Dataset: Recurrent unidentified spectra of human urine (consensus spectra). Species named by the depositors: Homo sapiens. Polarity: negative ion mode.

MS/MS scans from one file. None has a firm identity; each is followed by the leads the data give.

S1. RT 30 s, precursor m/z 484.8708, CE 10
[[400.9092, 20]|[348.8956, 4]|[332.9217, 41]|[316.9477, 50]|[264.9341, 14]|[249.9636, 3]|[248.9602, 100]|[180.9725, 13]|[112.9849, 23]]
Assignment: Reads as inorganic or metal-containing ion. Estimated probability 0.80.

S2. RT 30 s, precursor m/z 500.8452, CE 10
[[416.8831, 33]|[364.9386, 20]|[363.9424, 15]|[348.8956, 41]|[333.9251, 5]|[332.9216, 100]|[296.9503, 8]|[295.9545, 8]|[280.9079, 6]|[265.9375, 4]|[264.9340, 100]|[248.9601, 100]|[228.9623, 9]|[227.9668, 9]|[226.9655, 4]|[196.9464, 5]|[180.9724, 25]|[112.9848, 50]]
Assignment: Reads as inorganic or metal-containing ion. Estimated probability 0.80.

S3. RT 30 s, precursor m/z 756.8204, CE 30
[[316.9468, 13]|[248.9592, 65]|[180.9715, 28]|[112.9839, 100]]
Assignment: Probably not a sample metabolite as such: salt cluster ion, C11H11O22Na8K2-. Estimated probability 0.86.

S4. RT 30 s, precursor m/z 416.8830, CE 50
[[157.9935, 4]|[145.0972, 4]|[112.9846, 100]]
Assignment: Reads as inorganic or metal-containing ion. Estimated probability 0.80.

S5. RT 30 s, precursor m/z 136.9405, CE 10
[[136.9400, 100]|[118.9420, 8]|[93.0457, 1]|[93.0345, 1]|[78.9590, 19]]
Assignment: Reads as inorganic or metal-containing ion. Estimated probability 0.80.

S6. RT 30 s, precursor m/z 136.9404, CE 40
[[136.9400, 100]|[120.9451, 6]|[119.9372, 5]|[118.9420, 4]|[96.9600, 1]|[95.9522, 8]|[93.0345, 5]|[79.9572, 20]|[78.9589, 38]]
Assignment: Reads as inorganic or metal-containing ion. This scan alone may not settle the call. Estimated probability 0.77.

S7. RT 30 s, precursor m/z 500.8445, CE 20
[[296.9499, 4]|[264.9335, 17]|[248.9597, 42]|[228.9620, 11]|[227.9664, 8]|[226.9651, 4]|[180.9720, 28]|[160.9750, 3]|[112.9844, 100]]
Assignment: Reads as inorganic or metal-containing ion. Estimated probability 0.80.

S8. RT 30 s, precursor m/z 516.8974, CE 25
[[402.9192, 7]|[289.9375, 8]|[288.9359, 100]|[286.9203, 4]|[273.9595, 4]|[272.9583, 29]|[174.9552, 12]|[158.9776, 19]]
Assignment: Reads as inorganic or metal-containing ion. Estimated probability 0.80.

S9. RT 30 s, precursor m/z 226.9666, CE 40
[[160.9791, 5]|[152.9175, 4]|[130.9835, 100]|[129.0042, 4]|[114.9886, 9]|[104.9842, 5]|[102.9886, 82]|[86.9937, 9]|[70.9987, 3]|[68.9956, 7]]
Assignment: Reads as inorganic or metal-containing ion. This scan alone may not settle the call. Estimated probability 0.76.

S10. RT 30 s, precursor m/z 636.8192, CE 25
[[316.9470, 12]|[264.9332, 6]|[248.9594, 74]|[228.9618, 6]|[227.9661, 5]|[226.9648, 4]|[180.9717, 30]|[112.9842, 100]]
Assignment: Reads as inorganic or metal-containing ion. Estimated probability 0.80.

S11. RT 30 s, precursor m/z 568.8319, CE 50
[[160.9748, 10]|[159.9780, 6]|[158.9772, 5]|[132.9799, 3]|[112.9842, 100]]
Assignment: Reads as inorganic or metal-containing ion. This scan alone may not settle the call. Estimated probability 0.78.

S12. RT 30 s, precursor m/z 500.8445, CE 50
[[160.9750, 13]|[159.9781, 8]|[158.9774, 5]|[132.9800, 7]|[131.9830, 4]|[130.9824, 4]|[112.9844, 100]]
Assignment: Reads as inorganic or metal-containing ion. Estimated probability 0.80.

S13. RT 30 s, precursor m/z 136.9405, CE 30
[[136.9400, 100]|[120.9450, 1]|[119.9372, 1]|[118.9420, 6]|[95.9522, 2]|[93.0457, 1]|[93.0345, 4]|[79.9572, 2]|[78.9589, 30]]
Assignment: Reads as inorganic or metal-containing ion. This scan alone may not settle the call. Estimated probability 0.78.

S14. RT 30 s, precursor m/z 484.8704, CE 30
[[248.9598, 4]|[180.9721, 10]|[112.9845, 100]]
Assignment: Reads as inorganic or metal-containing ion. Estimated probability 0.80.

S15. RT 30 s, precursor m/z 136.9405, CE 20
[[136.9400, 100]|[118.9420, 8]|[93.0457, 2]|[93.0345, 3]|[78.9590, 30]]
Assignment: Reads as inorganic or metal-containing ion. Estimated probability 0.80.

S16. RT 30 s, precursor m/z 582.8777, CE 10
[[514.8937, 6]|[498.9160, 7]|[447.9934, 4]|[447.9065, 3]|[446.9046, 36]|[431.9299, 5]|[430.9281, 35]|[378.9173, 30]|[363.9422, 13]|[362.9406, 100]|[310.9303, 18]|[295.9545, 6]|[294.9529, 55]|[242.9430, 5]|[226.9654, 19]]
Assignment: Reads as inorganic or metal-containing ion. This scan alone may not settle the call. Estimated probability 0.78.

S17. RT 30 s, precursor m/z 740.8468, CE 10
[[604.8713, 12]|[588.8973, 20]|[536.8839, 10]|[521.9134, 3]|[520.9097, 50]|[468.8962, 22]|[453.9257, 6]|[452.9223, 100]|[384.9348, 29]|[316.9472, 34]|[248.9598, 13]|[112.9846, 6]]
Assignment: Probably not a sample metabolite as such: salt cluster ion, C11H7O18F6Na7K-. Estimated probability 0.58.

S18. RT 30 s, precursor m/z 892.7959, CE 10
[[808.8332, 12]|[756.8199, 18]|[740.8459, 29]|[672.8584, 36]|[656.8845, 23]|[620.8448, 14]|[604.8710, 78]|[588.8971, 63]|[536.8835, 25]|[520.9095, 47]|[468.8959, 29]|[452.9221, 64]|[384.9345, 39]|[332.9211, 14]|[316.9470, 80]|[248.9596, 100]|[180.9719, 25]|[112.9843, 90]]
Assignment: Probably not a sample metabolite as such: salt cluster ion, C13H9O22F6Na8K2-. Estimated probability 0.61.

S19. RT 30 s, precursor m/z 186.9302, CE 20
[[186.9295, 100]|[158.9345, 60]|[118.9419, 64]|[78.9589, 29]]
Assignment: Reads as inorganic or metal-containing ion. Estimated probability 0.80.

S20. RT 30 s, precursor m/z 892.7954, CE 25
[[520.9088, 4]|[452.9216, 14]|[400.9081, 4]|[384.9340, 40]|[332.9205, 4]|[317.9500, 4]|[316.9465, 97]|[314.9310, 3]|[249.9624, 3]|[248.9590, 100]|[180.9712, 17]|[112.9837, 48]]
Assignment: Probably not a sample metabolite as such: salt cluster ion, C13H9O22F6Na8K2-. Estimated probability 0.89.

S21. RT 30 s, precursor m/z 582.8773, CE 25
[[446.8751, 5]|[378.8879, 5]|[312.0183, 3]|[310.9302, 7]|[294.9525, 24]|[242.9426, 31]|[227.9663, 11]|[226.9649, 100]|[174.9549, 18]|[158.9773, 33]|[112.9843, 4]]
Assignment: Reads as inorganic or metal-containing ion. This scan alone may not settle the call. Estimated probability 0.78.

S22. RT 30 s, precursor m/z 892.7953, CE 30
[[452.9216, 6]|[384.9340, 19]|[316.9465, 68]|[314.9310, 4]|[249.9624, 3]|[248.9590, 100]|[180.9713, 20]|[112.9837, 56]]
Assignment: Probably not a sample metabolite as such: salt cluster ion, C13H9O22F6Na8K2-. Estimated probability 0.89.

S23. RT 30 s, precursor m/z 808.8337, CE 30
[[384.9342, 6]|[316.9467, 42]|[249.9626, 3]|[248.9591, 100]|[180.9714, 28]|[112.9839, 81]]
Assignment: Probably not a sample metabolite as such: salt cluster ion, C12H12O24Na10K-. Estimated probability 0.84.

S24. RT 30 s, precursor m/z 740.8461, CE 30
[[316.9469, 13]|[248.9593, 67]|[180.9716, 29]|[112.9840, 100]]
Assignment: Probably not a sample metabolite as such: salt cluster ion, C11H11O22Na9K-. Estimated probability 0.82.

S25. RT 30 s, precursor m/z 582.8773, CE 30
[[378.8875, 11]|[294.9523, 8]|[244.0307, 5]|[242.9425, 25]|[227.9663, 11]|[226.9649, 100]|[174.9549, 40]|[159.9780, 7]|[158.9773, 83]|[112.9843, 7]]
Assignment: Reads as inorganic or metal-containing ion. Estimated probability 0.80.
